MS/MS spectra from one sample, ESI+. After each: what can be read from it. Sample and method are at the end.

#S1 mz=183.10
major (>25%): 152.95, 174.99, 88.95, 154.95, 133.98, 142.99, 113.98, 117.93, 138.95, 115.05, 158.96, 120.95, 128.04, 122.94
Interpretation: Tentative composition C6H11N6O+. This spectrum alone may not be enough to confirm it. Elutes at 0.9 min.

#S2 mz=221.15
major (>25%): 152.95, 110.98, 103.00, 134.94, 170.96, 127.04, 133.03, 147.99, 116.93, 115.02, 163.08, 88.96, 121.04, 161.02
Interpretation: Tentative composition C14H21O2+. This spectrum alone may not be enough to confirm it. Elutes at 0.7 min.

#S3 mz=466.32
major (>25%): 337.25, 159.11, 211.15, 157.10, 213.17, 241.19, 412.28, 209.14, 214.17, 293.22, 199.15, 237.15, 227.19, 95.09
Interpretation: Tentative composition C26H44NO6+. This scan alone may not settle the call. Elutes at 5.2 min.

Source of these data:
Species named by the depositors: Actinomyces
MS platform: maXis
Study design: Fractions of extracts from 39 marine-derived actinomycete bacterial strains were analysed by LC-MS for natural product discovery. Solvent blanks are interspersed between samples. No experimental comparison is designed.
Study: ICBG Stuffs Upload
